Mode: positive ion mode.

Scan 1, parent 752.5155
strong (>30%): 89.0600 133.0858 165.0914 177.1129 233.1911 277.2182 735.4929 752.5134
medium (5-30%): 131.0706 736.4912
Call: [M+NH4]+ of C38H70O13; a weak lead is CC(C)(C)CC(C)(C)c1ccc(OCCOCCOCCOCCOCCOCCOCCOCCOCCOCCOCCOCCO)cc1 or something close to it. RT = 9.8 min.
Possible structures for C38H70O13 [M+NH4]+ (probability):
  CC(C)(C)CC(C)(C)c1ccc(OCCOCCOCCOCCOCCOCCOCCOCCOCCOCCOCCOCCO)cc1 0.30
  CCCCCCCCc1ccc(OCCOCCOCCOCCOCCOCCOCCOCCOCCOCCOCCOCCO)cc1 0.12
  none of these 0.58
Annotated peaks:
  752.5134 C38H74NO13+ (precursor)
  736.4912 C37H70NO13+ (loss of CH4)
  735.4929 C38H71O13+ (loss of NH3)
  277.2182 C18H29O2+
  233.1911 C16H25O+
  89.0600 C4H9O2+

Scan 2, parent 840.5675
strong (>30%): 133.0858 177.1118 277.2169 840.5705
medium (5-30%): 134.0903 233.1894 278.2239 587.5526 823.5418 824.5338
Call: C42H82NO15+; most likely C42H78O15 as [M+NH4]+. No structure assigned. RT = 9.9 min.
Possible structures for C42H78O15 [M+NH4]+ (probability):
  Triton X-100.14, CC(C)(C)CC(C)(C)c1ccc(OCCOCCOCCOCCOCCOCCOCCOCCOCCOCCOCCOCCOCCOCCO)cc1 0.23
  CCCCCCCCc1ccc(OCCOCCOCCOCCOCCOCCOCCOCCOCCOCCOCCOCCOCCOCCO)cc1 0.11
  none of these 0.66
Annotated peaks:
  840.5705 C42H82NO15+ (precursor)
  824.5338 C41H78NO15+ (loss of CH4)
  823.5418 C42H79O15+ (loss of NH3)
  277.2169 C18H29O2+
  233.1894 C16H25O+

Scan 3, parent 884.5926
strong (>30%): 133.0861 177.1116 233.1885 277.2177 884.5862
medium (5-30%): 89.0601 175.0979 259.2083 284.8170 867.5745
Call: Fragments with one fitting formula: 89.0601 C4H9O2+. No formula scored well. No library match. RT = 9.9 min

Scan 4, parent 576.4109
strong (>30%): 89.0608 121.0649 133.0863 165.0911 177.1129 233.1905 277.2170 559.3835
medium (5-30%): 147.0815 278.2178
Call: [M+NH4]+ of C30H54O9; best candidate, uncertain: Anapoe-X-114, CC(C)(C)CC(C)(C)c1ccc(OCCOCCOCCOCCOCCOCCOCCOCCO)cc1. RT = 9.9 min.
Possible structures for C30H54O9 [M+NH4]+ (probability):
  Anapoe-X-114, CC(C)(C)CC(C)(C)c1ccc(OCCOCCOCCOCCOCCOCCOCCOCCO)cc1 0.59
  none of these 0.41
Annotated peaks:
  559.3835 C30H55O9+ (loss of NH3)
  277.2170 C18H29O2+
  233.1905 C16H25O+
  121.0649 C8H9O+
  89.0608 C4H9O2+

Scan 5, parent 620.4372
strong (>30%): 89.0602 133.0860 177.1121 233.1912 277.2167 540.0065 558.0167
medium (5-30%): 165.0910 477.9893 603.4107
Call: [M+NH4]+ of C32H58O10; a weak lead is CCCCCCCCc1ccc(OCCOCCOCCOCCOCCOCCOCCOCCOCCO)cc1 or something close to it. Likely class: Benzene and substituted derivatives. RT = 9.9 min.
Possible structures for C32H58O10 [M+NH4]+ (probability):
  Igepal CA, CC(C)(C)CC(C)(C)c1ccc(OCCOCCOCCOCCOCCOCCOCCOCCOCCO)cc1 0.30
  CCCCCCCCc1ccc(OCCOCCOCCOCCOCCOCCOCCOCCOCCO)cc1 0.13
  CC(C)CCCCCc1ccc(OCCOCCOCCOCCOCCOCCOCCOCCOCCO)cc1 0.04
  none of these 0.53
Annotated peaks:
  603.4107 C32H59O10+ (loss of NH3)
  277.2167 C18H29O2+
  233.1912 C16H25O+
  89.0602 C4H9O2+

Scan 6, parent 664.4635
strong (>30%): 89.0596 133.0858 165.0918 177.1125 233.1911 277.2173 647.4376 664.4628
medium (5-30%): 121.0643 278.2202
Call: [M+NH4]+ of C34H62O11; best candidate, uncertain: Oxtoxynol-10, CC(C)(C)CC(C)(C)c1ccc(OCCOCCOCCOCCOCCOCCOCCOCCOCCOCCO)cc1. Likely class: Benzene and substituted derivatives. RT = 9.9 min.
Possible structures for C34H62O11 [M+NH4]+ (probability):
  Oxtoxynol-10, CC(C)(C)CC(C)(C)c1ccc(OCCOCCOCCOCCOCCOCCOCCOCCOCCOCCO)cc1 0.59
  CCCCCCCCc1ccc(OCCOCCOCCOCCOCCOCCOCCOCCOCCOCCO)cc1 0.10
  CCCCCC(C)(C)c1ccc(OCCOCCOCCOCCOCCOCCOCCOCCOCCOCCO)cc1 0.04
  none of these 0.27
Annotated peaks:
  664.4628 C34H66NO11+ (precursor)
  647.4376 C34H63O11+ (loss of NH3)
  277.2173 C18H29O2+
  233.1911 C16H25O+
  121.0643 C8H9O+
  89.0596 C4H9O2+

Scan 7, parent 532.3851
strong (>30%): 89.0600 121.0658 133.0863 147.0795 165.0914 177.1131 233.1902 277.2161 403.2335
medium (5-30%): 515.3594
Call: [M+NH4]+ of C28H50O8, probably CC(C)(C)CC(C)(C)c1ccc(OCCOCCOCCOCCOCCOCCOCCO)cc1. Likely class: Benzene and substituted derivatives. RT = 10.0 min.
Possible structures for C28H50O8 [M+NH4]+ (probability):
  CC(C)(C)CC(C)(C)c1ccc(OCCOCCOCCOCCOCCOCCOCCO)cc1 0.76
  none of these 0.24
Annotated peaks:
  515.3594 C28H51O8+ (loss of NH3)
  403.2335 C20H35O8+ (*c1ccc(OCCOCCOCCOCCOCCOCCOCCO)cc1)
  277.2161 C18H29O2+ (*CCOCCOc1ccc(C(C)(C)CC(C)(C)C)cc1)
  233.1902 C16H25O+ (*CCOc1ccc(C(C)(C)CC(C)(C)C)cc1)
  121.0658 C8H9O+

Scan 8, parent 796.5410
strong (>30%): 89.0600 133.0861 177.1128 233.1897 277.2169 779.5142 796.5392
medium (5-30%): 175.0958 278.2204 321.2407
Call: [M+NH4]+ of C40H74O14; a weak lead is Triton X-100.13, CC(C)(C)CC(C)(C)c1ccc(OCCOCCOCCOCCOCCOCCOCCOCCOCCOCCOCCOCCOCCO)cc1 or something close to it. RT = 10.1 min.
Possible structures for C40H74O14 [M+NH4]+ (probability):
  Triton X-100.13, CC(C)(C)CC(C)(C)c1ccc(OCCOCCOCCOCCOCCOCCOCCOCCOCCOCCOCCOCCOCCO)cc1 0.33
  CCCCCCCCc1ccc(OCCOCCOCCOCCOCCOCCOCCOCCOCCOCCOCCOCCOCCO)cc1 0.11
  none of these 0.56
Annotated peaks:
  796.5392 C40H78NO14+ (precursor)
  779.5142 C40H75O14+ (loss of NH3)
  321.2407 C20H33O3+
  277.2169 C18H29O2+
  233.1897 C16H25O+
  89.0600 C4H9O2+

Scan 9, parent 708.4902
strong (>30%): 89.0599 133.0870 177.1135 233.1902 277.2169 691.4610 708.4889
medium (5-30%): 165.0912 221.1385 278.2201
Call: C36H70NO12+; most likely C36H66O12 as [M+NH4]+. No structure assigned. RT = 10.1 min.
Possible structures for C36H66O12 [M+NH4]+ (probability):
  Octoxynol-11, CC(C)(C)CC(C)(C)c1ccc(OCCOCCOCCOCCOCCOCCOCCOCCOCCOCCOCCO)cc1 0.26
  CCCCCCCCc1ccc(OCCOCCOCCOCCOCCOCCOCCOCCOCCOCCOCCO)cc1 0.20
  none of these 0.54
Annotated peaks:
  708.4889 C36H70NO12+ (precursor)
  691.4610 C36H67O12+ (loss of NH3)
  277.2169 C18H29O2+
  233.1902 C16H25O+
  89.0599 C4H9O2+

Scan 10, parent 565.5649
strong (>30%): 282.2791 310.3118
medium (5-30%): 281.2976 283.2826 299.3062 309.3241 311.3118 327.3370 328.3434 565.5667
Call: Likely N-[2-(hexadecanoylamino)ethyl]octadecanamide, CCCCCCCCCCCCCCCCCC(=O)NCCNC(=O)CCCCCCCCCCCCCCC or a close isomer (C36H72N2O2, [M+H]+). Likely class: Fatty Acyls. RT = 10.3 min.
Possible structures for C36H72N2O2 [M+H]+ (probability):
  N-[2-(hexadecanoylamino)ethyl]octadecanamide, CCCCCCCCCCCCCCCCCC(=O)NCCNC(=O)CCCCCCCCCCCCCCC 0.73
  none of these 0.27
Annotated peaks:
  565.5667 C36H73N2O2+ (precursor)
  327.3370 C20H43N2O+
  310.3118 C20H40NO+
  299.3062 C18H39N2O+
  282.2791 C18H36NO+
  281.2976 C18H37N2+

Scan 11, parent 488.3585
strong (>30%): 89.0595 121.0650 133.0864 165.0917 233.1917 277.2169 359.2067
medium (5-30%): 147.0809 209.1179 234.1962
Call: [M+NH4]+ of C26H46O7; a weak lead is CC(C)(C)CC(C)(C)c1ccc(OCCOCCOCCOCCOCCOCCO)cc1 or something close to it. RT = 10.3 min.
Possible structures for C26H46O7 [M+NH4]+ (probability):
  CC(C)(C)CC(C)(C)c1ccc(OCCOCCOCCOCCOCCOCCO)cc1 0.40
  none of these 0.60
Annotated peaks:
  359.2067 C18H31O7+ (loss of C8H19N)
  233.1917 C16H25O+
  209.1179 C12H17O3+
  121.0650 C8H9O+

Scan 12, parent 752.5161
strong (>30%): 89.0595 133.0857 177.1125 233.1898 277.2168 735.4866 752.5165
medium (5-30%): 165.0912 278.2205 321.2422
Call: [M+NH4]+ of C38H70O13; a weak lead is CC(C)(C)CC(C)(C)c1ccc(OCCOCCOCCOCCOCCOCCOCCOCCOCCOCCOCCOCCO)cc1 or something close to it. RT = 10.3 min.
Possible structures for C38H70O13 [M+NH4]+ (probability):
  CC(C)(C)CC(C)(C)c1ccc(OCCOCCOCCOCCOCCOCCOCCOCCOCCOCCOCCOCCO)cc1 0.30
  CCCCCCCCc1ccc(OCCOCCOCCOCCOCCOCCOCCOCCOCCOCCOCCOCCO)cc1 0.12
  none of these 0.58
Annotated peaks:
  752.5165 C38H74NO13+ (precursor)
  735.4866 C38H71O13+ (loss of NH3)
  321.2422 C20H33O3+
  277.2168 C18H29O2+
  233.1898 C16H25O+
  89.0595 C4H9O2+

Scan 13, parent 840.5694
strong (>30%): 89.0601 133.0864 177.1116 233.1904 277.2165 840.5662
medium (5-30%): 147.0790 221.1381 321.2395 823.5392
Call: C42H82NO15+; most likely C42H78O15 as [M+NH4]+. No structure assigned. RT = 10.4 min.
Possible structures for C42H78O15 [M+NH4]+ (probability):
  Triton X-100.14, CC(C)(C)CC(C)(C)c1ccc(OCCOCCOCCOCCOCCOCCOCCOCCOCCOCCOCCOCCOCCOCCO)cc1 0.30
  CCCCCCCCc1ccc(OCCOCCOCCOCCOCCOCCOCCOCCOCCOCCOCCOCCOCCOCCO)cc1 0.15
  none of these 0.55
Annotated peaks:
  840.5662 C42H82NO15+ (precursor)
  823.5392 C42H79O15+ (loss of NH3)
  277.2165 C18H29O2+
  233.1904 C16H25O+
  89.0601 C4H9O2+

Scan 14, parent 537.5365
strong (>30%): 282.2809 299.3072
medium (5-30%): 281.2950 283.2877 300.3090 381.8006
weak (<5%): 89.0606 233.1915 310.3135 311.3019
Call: [M+H]+ of C34H68N2O2; a weak lead is N-[2-(hexadecanoylamino)ethyl]hexadecanamide, CCCCCCCCCCCCCCCC(=O)NCCNC(=O)CCCCCCCCCCCCCCC or something close to it. Likely class: Fatty Acyls. RT = 10.4 min.
Possible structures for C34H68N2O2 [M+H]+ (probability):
  N-[2-(hexadecanoylamino)ethyl]hexadecanamide, CCCCCCCCCCCCCCCC(=O)NCCNC(=O)CCCCCCCCCCCCCCC 0.65
  none of these 0.35
Annotated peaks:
  299.3072 C18H39N2O+
  282.2809 C18H36NO+
  281.2950 C18H37N2+
  233.1915 C16H25O+

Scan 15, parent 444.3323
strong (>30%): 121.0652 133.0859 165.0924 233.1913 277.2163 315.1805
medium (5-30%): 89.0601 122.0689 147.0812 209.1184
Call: [M+NH4]+ of C24H42O6; best candidate, uncertain: CC(C)(C)CC(C)(C)c1ccc(OCCOCCOCCOCCOCCO)cc1. Likely class: Benzene and substituted derivatives. RT = 10.4 min.
Possible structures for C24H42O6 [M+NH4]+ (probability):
  CC(C)(C)CC(C)(C)c1ccc(OCCOCCOCCOCCOCCO)cc1 0.68
  CCCCCC(C)(C)c1ccc(OCCOCCOCCOCCOCCO)cc1 0.04
  none of these 0.28
Annotated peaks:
  315.1805 C16H27O6+ (loss of C8H19N)
  233.1913 C16H25O+
  209.1184 C12H17O3+
  121.0652 C8H9O+

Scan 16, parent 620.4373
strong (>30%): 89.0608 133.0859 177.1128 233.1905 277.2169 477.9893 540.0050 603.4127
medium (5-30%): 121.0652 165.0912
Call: [M+NH4]+ of C32H58O10; a weak lead is CCCCCCCCc1ccc(OCCOCCOCCOCCOCCOCCOCCOCCOCCO)cc1 or something close to it. Likely class: Benzene and substituted derivatives. RT = 10.4 min.
Possible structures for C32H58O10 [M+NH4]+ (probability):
  Igepal CA, CC(C)(C)CC(C)(C)c1ccc(OCCOCCOCCOCCOCCOCCOCCOCCOCCO)cc1 0.30
  CCCCCCCCc1ccc(OCCOCCOCCOCCOCCOCCOCCOCCOCCO)cc1 0.13
  CC(C)CCCCCc1ccc(OCCOCCOCCOCCOCCOCCOCCOCCOCCO)cc1 0.04
  none of these 0.53
Annotated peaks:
  603.4127 C32H59O10+ (loss of NH3)
  277.2169 C18H29O2+
  233.1905 C16H25O+
  121.0652 C8H9O+
  89.0608 C4H9O2+

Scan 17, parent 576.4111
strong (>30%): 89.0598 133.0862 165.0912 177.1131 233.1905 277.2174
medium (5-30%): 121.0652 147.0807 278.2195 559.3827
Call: [M+NH4]+ of C30H54O9; best candidate, uncertain: Anapoe-X-114, CC(C)(C)CC(C)(C)c1ccc(OCCOCCOCCOCCOCCOCCOCCOCCO)cc1. RT = 10.4 min.
Possible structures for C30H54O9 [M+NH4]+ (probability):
  Anapoe-X-114, CC(C)(C)CC(C)(C)c1ccc(OCCOCCOCCOCCOCCOCCOCCOCCO)cc1 0.59
  none of these 0.41
Annotated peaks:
  559.3827 C30H55O9+ (loss of NH3)
  277.2174 C18H29O2+
  233.1905 C16H25O+
  121.0652 C8H9O+
  89.0598 C4H9O2+

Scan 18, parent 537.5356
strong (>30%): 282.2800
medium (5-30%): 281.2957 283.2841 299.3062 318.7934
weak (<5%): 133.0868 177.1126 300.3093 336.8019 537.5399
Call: Best ion formula, uncertain: C34H69N2O2+. The call may need more than this one scan. RT = 10.5 min.
Possible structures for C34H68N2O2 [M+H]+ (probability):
  N-[2-(hexadecanoylamino)ethyl]hexadecanamide, CCCCCCCCCCCCCCCC(=O)NCCNC(=O)CCCCCCCCCCCCCCC 0.38
  none of these 0.62
Annotated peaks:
  537.5399 C34H69N2O2+ (precursor)
  299.3062 C18H39N2O+
  282.2800 C18H36NO+
  281.2957 C18H37N2+

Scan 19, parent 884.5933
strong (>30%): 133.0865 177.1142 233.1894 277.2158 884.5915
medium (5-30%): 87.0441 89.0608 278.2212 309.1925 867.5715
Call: Best ion formula, uncertain: C44H86NO16+. A better scan would help confirm this. RT = 10.5 min.
Annotated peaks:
  884.5915 C44H86NO16+ (precursor)
  867.5715 C44H83O16+ (loss of NH3)
  309.1925 C14H29O7+
  277.2158 C18H29O2+
  233.1894 C16H25O+
  89.0608 C4H9O2+
  87.0441 C4H7O2+

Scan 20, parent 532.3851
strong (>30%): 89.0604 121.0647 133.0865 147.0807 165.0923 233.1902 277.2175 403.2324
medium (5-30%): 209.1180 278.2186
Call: [M+NH4]+ of C28H50O8, probably CC(C)(C)CC(C)(C)c1ccc(OCCOCCOCCOCCOCCOCCOCCO)cc1. Likely class: Benzene and substituted derivatives. RT = 10.5 min.
Possible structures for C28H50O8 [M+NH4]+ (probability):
  CC(C)(C)CC(C)(C)c1ccc(OCCOCCOCCOCCOCCOCCOCCO)cc1 0.76
  none of these 0.24
Annotated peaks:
  403.2324 C20H35O8+ (*c1ccc(OCCOCCOCCOCCOCCOCCOCCO)cc1)
  277.2175 C18H29O2+ (*CCOCCOc1ccc(C(C)(C)CC(C)(C)C)cc1)
  233.1902 C16H25O+ (*CCOc1ccc(C(C)(C)CC(C)(C)C)cc1)
  209.1180 C12H17O3+
  121.0647 C8H9O+

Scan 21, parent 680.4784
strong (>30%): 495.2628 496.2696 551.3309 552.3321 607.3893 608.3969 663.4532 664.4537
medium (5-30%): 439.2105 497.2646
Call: Best ion formula, uncertain: C42H67NO4P+. Likely class: Organic phosphoric acids and derivatives. RT = 10.6 min.
Annotated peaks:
  664.4537 C41H63NO4P+ (loss of CH4)
  663.4532 C42H64O4P+ (loss of NH3)
  607.3893 C38H56O4P+ (loss of C4H11N)
  551.3309 C34H48O4P+ (loss of C8H19N)
  495.2628 C30H40O4P+ (loss of C12H27N)

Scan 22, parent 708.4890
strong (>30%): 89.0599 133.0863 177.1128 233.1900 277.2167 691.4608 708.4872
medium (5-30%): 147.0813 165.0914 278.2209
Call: [M+NH4]+ of C36H66O12; a weak lead is Octoxynol-11, CC(C)(C)CC(C)(C)c1ccc(OCCOCCOCCOCCOCCOCCOCCOCCOCCOCCOCCO)cc1 or something close to it. RT = 10.6 min.
Possible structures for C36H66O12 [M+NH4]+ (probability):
  Octoxynol-11, CC(C)(C)CC(C)(C)c1ccc(OCCOCCOCCOCCOCCOCCOCCOCCOCCOCCOCCO)cc1 0.32
  CCCCCCCCc1ccc(OCCOCCOCCOCCOCCOCCOCCOCCOCCOCCOCCO)cc1 0.11
  none of these 0.57
Annotated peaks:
  708.4872 C36H70NO12+ (precursor)
  691.4608 C36H67O12+ (loss of NH3)
  277.2167 C18H29O2+
  233.1900 C16H25O+
  89.0599 C4H9O2+

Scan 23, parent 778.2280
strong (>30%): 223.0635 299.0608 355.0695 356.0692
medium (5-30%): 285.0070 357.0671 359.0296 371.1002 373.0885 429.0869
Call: Reads as siloxane background ion. RT = 10.7 min

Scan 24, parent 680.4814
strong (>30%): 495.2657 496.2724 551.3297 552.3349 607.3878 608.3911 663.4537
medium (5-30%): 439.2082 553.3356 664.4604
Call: Best ion formula, uncertain: C42H67NO4P+. Likely class: Organic phosphoric acids and derivatives. RT = 10.7 min.
Annotated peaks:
  663.4537 C42H64O4P+ (loss of NH3)
  608.3911 C37H55NO4P+ (loss of C5H12)
  607.3878 C38H56O4P+ (loss of C4H11N)
  551.3297 C34H48O4P+ (loss of C8H19N)
  495.2657 C30H40O4P+ (loss of C12H27N)
  439.2082 C26H32O4P+

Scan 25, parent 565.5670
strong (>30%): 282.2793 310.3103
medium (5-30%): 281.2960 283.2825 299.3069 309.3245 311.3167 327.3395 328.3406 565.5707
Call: Likely N-[2-(hexadecanoylamino)ethyl]octadecanamide, CCCCCCCCCCCCCCCCCC(=O)NCCNC(=O)CCCCCCCCCCCCCCC or a close isomer (C36H72N2O2, [M+H]+). RT = 10.8 min.
Possible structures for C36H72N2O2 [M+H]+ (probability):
  N-[2-(hexadecanoylamino)ethyl]octadecanamide, CCCCCCCCCCCCCCCCCC(=O)NCCNC(=O)CCCCCCCCCCCCCCC 0.73
  none of these 0.27
Annotated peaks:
  565.5707 C36H73N2O2+ (precursor)
  327.3395 C20H43N2O+
  310.3103 C20H40NO+
  309.3245 C20H41N2+
  299.3069 C18H39N2O+
  282.2793 C18H36NO+
  281.2960 C18H37N2+

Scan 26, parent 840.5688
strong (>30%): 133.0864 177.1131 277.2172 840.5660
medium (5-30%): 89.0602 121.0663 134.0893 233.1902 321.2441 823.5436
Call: C42H82NO15+; most likely C42H78O15 as [M+NH4]+. No structure assigned. RT = 10.9 min.
Possible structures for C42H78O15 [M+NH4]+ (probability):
  Triton X-100.14, CC(C)(C)CC(C)(C)c1ccc(OCCOCCOCCOCCOCCOCCOCCOCCOCCOCCOCCOCCOCCOCCO)cc1 0.24
  CCCCCCCCc1ccc(OCCOCCOCCOCCOCCOCCOCCOCCOCCOCCOCCOCCOCCOCCO)cc1 0.11
  none of these 0.65
Annotated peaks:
  840.5660 C42H82NO15+ (precursor)
  823.5436 C42H79O15+ (loss of NH3)
  321.2441 C20H33O3+
  277.2172 C18H29O2+
  233.1902 C16H25O+
  121.0663 C8H9O+
  89.0602 C4H9O2+

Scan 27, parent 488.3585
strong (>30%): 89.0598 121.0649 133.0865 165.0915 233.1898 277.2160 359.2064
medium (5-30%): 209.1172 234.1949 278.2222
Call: [M+NH4]+ of C26H46O7; a weak lead is CC(C)(C)CC(C)(C)c1ccc(OCCOCCOCCOCCOCCOCCO)cc1 or something close to it. RT = 10.9 min.
Possible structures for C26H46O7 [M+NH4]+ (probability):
  CC(C)(C)CC(C)(C)c1ccc(OCCOCCOCCOCCOCCOCCO)cc1 0.40
  none of these 0.60
Annotated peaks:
  359.2064 C18H31O7+ (loss of C8H19N)
  233.1898 C16H25O+
  209.1172 C12H17O3+
  121.0649 C8H9O+

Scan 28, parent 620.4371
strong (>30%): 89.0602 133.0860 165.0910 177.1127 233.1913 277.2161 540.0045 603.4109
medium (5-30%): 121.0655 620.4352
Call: [M+NH4]+ of C32H58O10; best candidate, uncertain: Igepal CA, CC(C)(C)CC(C)(C)c1ccc(OCCOCCOCCOCCOCCOCCOCCOCCOCCO)cc1. Likely class: Benzene and substituted derivatives. RT = 11.0 min.
Possible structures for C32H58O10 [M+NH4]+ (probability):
  Igepal CA, CC(C)(C)CC(C)(C)c1ccc(OCCOCCOCCOCCOCCOCCOCCOCCOCCO)cc1 0.56
  CCCCCCCCc1ccc(OCCOCCOCCOCCOCCOCCOCCOCCOCCO)cc1 0.13
  none of these 0.31
Annotated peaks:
  620.4352 C32H62NO10+ (precursor)
  603.4109 C32H59O10+ (loss of NH3)
  277.2161 C18H29O2+
  233.1913 C16H25O+
  121.0655 C8H9O+
  89.0602 C4H9O2+

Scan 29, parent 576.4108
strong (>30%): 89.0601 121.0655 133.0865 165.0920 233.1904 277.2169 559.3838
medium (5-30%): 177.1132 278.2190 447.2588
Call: [M+NH4]+ of C30H54O9; best candidate, uncertain: Anapoe-X-114, CC(C)(C)CC(C)(C)c1ccc(OCCOCCOCCOCCOCCOCCOCCOCCO)cc1. RT = 11.0 min.
Possible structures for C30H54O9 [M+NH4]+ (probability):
  Anapoe-X-114, CC(C)(C)CC(C)(C)c1ccc(OCCOCCOCCOCCOCCOCCOCCOCCO)cc1 0.59
  none of these 0.41
Annotated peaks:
  559.3838 C30H55O9+ (loss of NH3)
  447.2588 C22H39O9+ (loss of C8H19N)
  277.2169 C18H29O2+
  233.1904 C16H25O+
  121.0655 C8H9O+
  89.0601 C4H9O2+

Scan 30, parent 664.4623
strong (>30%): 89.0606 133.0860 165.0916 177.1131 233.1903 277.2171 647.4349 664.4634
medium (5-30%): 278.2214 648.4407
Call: [M+NH4]+ of C34H62O11; best candidate, uncertain: Oxtoxynol-10, CC(C)(C)CC(C)(C)c1ccc(OCCOCCOCCOCCOCCOCCOCCOCCOCCOCCO)cc1. Likely class: Benzene and substituted derivatives. RT = 11.0 min.
Possible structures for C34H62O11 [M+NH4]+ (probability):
  Oxtoxynol-10, CC(C)(C)CC(C)(C)c1ccc(OCCOCCOCCOCCOCCOCCOCCOCCOCCOCCO)cc1 0.58
  CCCCCCCCc1ccc(OCCOCCOCCOCCOCCOCCOCCOCCOCCOCCO)cc1 0.10
  CCCCCC(C)(C)c1ccc(OCCOCCOCCOCCOCCOCCOCCOCCOCCOCCO)cc1 0.04
  none of these 0.28
Annotated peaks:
  664.4634 C34H66NO11+ (precursor)
  647.4349 C34H63O11+ (loss of NH3)
  277.2171 C18H29O2+
  233.1903 C16H25O+
  89.0606 C4H9O2+

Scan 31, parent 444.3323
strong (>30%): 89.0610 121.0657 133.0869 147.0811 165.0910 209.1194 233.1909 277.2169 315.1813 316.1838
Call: [M+NH4]+ of C24H42O6; best candidate, uncertain: CC(C)(C)CC(C)(C)c1ccc(OCCOCCOCCOCCOCCO)cc1. Likely class: Benzene and substituted derivatives. RT = 11.0 min.
Possible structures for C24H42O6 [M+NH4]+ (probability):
  CC(C)(C)CC(C)(C)c1ccc(OCCOCCOCCOCCOCCO)cc1 0.68
  CCCCCC(C)(C)c1ccc(OCCOCCOCCOCCOCCO)cc1 0.04
  none of these 0.28
Annotated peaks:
  315.1813 C16H27O6+ (loss of C8H19N)
  233.1909 C16H25O+
  209.1194 C12H17O3+
  121.0657 C8H9O+

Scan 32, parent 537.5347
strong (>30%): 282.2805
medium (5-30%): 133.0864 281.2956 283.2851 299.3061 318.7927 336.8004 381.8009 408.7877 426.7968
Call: Best ion formula, uncertain: C34H69N2O2+. The call may need more than this one scan. RT = 11.0 min.
Possible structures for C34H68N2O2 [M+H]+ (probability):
  N-[2-(hexadecanoylamino)ethyl]hexadecanamide, CCCCCCCCCCCCCCCC(=O)NCCNC(=O)CCCCCCCCCCCCCCC 0.42
  none of these 0.58
Annotated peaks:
  299.3061 C18H39N2O+
  282.2805 C18H36NO+
  281.2956 C18H37N2+

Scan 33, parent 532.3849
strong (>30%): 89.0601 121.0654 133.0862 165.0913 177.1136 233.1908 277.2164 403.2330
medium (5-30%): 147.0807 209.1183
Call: [M+NH4]+ of C28H50O8, probably CC(C)(C)CC(C)(C)c1ccc(OCCOCCOCCOCCOCCOCCOCCO)cc1. RT = 11.0 min.
Possible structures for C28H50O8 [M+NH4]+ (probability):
  CC(C)(C)CC(C)(C)c1ccc(OCCOCCOCCOCCOCCOCCOCCO)cc1 0.76
  none of these 0.24
Annotated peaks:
  403.2330 C20H35O8+ (*c1ccc(OCCOCCOCCOCCOCCOCCOCCO)cc1)
  277.2164 C18H29O2+ (*CCOCCOc1ccc(C(C)(C)CC(C)(C)C)cc1)
  233.1908 C16H25O+ (*CCOc1ccc(C(C)(C)CC(C)(C)C)cc1)
  209.1183 C12H17O3+
  121.0654 C8H9O+

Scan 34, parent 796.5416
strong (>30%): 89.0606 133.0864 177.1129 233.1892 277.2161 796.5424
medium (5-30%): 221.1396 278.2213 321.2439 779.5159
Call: [M+NH4]+ of C40H74O14; a weak lead is Triton X-100.13, CC(C)(C)CC(C)(C)c1ccc(OCCOCCOCCOCCOCCOCCOCCOCCOCCOCCOCCOCCOCCO)cc1 or something close to it. RT = 11.1 min.
Possible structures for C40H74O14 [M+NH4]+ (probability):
  Triton X-100.13, CC(C)(C)CC(C)(C)c1ccc(OCCOCCOCCOCCOCCOCCOCCOCCOCCOCCOCCOCCOCCO)cc1 0.33
  CCCCCCCCc1ccc(OCCOCCOCCOCCOCCOCCOCCOCCOCCOCCOCCOCCOCCO)cc1 0.11
  none of these 0.56
Annotated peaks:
  796.5424 C40H78NO14+ (precursor)
  779.5159 C40H75O14+ (loss of NH3)
  321.2439 C20H33O3+
  277.2161 C18H29O2+
  233.1892 C16H25O+
  89.0606 C4H9O2+

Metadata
Instrument: maXis
Run details: run type: blank; method: C18 RP-UHPLC, Bruker maXis Impact
Title: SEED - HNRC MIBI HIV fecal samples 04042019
